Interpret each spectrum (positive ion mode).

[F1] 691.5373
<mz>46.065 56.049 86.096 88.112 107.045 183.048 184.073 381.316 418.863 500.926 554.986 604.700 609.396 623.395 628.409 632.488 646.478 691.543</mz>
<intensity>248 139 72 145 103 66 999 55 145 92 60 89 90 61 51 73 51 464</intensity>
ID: A weak lead: SM 32:1;O3, C37H75N2O7P, [M+H]+. It comes off at 12.8 min.
Fragment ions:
  46.065 = C2H8N+
  56.049 = C3H6N+
  86.096 = C5H12N+
  88.112 = C5H14N+
  107.045 = C2H7N2O3+
  184.073 = C5H15NO4P+
  646.478 = C35H69NO7P+
  691.543 = precursor

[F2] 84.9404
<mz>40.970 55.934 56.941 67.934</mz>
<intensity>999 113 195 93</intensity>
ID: Reads as inorganic or metal-containing ion. It comes off at 12.9 min.

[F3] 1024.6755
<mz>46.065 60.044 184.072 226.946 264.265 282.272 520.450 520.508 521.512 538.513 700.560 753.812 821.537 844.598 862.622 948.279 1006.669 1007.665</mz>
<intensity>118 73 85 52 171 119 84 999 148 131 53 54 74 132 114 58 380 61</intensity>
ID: Likely formula C52H97NO18 ([M+H]+, ion C52H98NO18+). Much of the strong signal is not assigned to this ion. It comes off at 12.7 min.

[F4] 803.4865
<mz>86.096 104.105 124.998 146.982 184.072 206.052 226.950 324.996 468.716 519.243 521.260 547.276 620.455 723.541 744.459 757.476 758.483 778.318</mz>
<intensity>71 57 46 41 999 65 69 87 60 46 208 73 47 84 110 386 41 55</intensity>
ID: Neutral losses: CH2O2 to 757.476. Small ions: 86.096 C5H12N+. Formula: undetermined. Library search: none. It comes off at 13.1 min.

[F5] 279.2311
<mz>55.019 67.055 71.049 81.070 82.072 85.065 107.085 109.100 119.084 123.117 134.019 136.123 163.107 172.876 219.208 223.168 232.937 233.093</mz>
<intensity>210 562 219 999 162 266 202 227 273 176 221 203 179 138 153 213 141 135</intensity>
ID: Ion formula probably C18H31O2+. It comes off at 12.7 min.

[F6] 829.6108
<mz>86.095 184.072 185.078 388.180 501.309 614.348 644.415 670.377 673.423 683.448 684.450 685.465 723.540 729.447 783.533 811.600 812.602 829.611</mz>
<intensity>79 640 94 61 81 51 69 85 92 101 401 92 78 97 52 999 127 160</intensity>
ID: Ion formula probably C45H86N2O9P+. It comes off at 13.0 min.
Fragment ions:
  86.095 = C5H12N+
  184.072 = C5H15NO4P+
  501.309 = C25H46N2O6P+
  673.423 = C34H62N2O9P+
  683.448 = C37H66NO8P+•
  684.450 = C36H65N2O8P+•
  811.600 = C45H84N2O8P+
  829.611 = precursor

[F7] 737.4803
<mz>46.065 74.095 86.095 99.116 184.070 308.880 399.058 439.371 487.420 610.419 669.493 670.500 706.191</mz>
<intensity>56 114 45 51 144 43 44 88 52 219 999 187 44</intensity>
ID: Small ions: 99.116 C7H15+, 74.095 C4H12N+, 46.065 C2H8N+. Formula: undetermined. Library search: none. It comes off at 12.5 min.

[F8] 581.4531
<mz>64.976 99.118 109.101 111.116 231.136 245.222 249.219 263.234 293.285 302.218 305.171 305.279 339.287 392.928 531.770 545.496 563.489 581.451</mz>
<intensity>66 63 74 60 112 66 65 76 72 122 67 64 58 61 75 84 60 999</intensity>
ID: Small ions: 111.116 C8H15+, 109.101 C8H13+. Formula: undetermined. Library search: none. It comes off at 12.9 min.

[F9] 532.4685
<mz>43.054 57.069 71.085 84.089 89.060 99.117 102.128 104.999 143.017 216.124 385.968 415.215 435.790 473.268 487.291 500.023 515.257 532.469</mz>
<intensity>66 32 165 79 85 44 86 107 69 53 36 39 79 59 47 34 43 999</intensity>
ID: Small ions: 102.128 C6H16N+, 99.117 C7H15+, 89.060 C4H9O2+, 71.085 C5H11+, 57.069 C4H9+, 43.054 C3H7+. Often a marker: 89.060 (polyethylene glycol unit); isomers are possible. Formula: undetermined. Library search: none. It comes off at 13.0 min.

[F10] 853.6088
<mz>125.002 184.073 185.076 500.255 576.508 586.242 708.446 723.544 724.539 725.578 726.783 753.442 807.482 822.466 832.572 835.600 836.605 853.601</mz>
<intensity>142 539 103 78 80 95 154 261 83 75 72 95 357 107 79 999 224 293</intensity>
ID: Neutral losses: H2O to 835.600. Formula: undetermined. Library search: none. It comes off at 13.1 min.

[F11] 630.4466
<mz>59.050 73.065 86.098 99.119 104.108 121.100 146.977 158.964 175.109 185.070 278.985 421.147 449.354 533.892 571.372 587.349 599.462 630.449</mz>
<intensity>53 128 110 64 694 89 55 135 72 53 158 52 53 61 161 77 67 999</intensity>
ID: Probably LPC 24:0, C32H66NO7P, as [M+Na]+. It comes off at 13.2 min.
Fragment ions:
  59.050 = C3H7O+
  73.065 = C4H9O+
  104.108 = C5H14NO+
  121.100 = C9H13+
  571.372 = C29H57NaO7P+
  630.449 = precursor

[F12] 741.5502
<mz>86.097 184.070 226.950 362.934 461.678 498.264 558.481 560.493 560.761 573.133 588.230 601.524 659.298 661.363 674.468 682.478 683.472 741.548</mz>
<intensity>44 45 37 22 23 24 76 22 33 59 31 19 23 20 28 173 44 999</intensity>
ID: A weak lead: SM 34:1;O3, C39H79N2O7P, [M+Na]+. It comes off at 12.7 min.
Fragment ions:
  86.097 = C5H12N+
  682.478 = C36H70NNaO7P+
  683.472 = C35H69N2NaO7P+
  741.548 = precursor

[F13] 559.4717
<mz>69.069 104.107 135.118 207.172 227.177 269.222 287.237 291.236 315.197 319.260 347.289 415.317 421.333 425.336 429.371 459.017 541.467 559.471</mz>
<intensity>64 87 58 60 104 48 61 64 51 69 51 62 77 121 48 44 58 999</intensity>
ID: Ion formula probably C36H63O4+. It comes off at 12.9 min.

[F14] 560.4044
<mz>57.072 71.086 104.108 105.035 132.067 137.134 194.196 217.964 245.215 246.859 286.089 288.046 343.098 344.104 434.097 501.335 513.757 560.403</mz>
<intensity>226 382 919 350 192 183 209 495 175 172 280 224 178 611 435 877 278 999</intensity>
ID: Small ions: 104.108 C5H14NO+, 71.086 C5H11+. Often a marker: 104.108 (choline); isomers are possible. Formula: undetermined. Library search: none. It comes off at 12.6 min.

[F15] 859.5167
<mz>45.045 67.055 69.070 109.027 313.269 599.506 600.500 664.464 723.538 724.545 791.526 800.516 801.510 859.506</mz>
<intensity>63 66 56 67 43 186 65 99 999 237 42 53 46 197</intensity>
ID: Small ions: 69.070 C5H9+, 67.055 C5H7+. Formula: undetermined. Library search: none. It comes off at 13.1 min.

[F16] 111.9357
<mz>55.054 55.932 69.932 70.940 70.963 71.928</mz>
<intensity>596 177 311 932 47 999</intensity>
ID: Reads as inorganic or metal-containing ion. It comes off at 13.1 min.

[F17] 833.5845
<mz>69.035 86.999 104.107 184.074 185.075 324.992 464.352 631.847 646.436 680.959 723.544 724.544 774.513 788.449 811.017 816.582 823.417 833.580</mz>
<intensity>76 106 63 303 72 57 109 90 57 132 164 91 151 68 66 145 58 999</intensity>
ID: Neutral losses: C3H9N to 774.513. Small ions: 104.107 C5H14NO+. Often a marker: 104.107 (choline); isomers are possible. Formula: undetermined. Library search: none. It comes off at 13.1 min.

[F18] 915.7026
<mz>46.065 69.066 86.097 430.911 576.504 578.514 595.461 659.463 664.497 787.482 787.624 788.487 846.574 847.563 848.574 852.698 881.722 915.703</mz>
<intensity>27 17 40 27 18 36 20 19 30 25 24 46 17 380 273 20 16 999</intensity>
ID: Small ions: 86.097 C5H12N+, 46.065 C2H8N+. Formula: undetermined. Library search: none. It comes off at 12.7 min.

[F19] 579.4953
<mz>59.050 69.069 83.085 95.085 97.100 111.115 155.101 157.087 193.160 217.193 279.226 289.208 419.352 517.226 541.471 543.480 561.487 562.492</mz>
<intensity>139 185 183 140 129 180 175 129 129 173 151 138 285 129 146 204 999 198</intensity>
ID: Ion formula probably C36H67O5+. It comes off at 12.8 min.
Fragment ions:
  59.050 = C3H7O+
  69.069 = C5H9+
  83.085 = C6H11+
  95.085 = C7H11+
  97.100 = C7H13+
  157.087 = C8H13O3+
  193.160 = C13H21O+
  217.193 = C16H25+
  419.352 = C27H47O3+
  543.480 = C36H63O3+
  561.487 = C36H65O4+

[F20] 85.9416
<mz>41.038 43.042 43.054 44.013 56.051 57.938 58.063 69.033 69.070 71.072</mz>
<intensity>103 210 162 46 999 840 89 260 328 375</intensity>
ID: Formula: undetermined. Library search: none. It comes off at 13.1 min.

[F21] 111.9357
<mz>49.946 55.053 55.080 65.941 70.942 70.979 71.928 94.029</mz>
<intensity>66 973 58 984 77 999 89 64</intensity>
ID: Formula: undetermined. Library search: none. It comes off at 12.6 min.

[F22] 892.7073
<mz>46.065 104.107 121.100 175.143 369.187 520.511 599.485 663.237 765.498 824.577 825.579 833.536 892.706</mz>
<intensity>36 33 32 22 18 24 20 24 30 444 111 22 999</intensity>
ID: Small ions: 104.107 C5H14NO+, 46.065 C2H8N+. Formula: undetermined. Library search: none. It comes off at 12.8 min.

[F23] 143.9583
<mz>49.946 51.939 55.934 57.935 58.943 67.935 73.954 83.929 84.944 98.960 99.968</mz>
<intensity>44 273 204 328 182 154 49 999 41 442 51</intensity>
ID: Reads as inorganic or metal-containing ion. It comes off at 13.1 min.

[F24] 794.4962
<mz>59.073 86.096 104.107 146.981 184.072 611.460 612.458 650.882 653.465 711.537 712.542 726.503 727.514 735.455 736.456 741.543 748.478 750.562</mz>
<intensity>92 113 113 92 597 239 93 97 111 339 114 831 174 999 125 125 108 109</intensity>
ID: A weak lead: PS 37:6, C43H72NO10P, [M+H]+. It comes off at 13.2 min.
Fragment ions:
  86.096 = C5H12N+
  104.107 = C5H14NO+
  184.072 = C5H15NO4P+
  735.455 = C41H68O9P+

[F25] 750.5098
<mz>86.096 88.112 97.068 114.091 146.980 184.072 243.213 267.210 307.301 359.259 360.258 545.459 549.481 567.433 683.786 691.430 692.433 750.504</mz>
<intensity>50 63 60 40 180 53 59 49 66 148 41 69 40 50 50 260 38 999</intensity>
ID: Small ions: 88.112 C5H14N+, 86.096 C5H12N+. Formula: undetermined. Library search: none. It comes off at 13.0 min.

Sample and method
Sample origin: Homo sapiens
MS platform: 6545 Q-TOF LC/MS
Run details: method: reversed-phase LC; dose: 5 uL injection
Data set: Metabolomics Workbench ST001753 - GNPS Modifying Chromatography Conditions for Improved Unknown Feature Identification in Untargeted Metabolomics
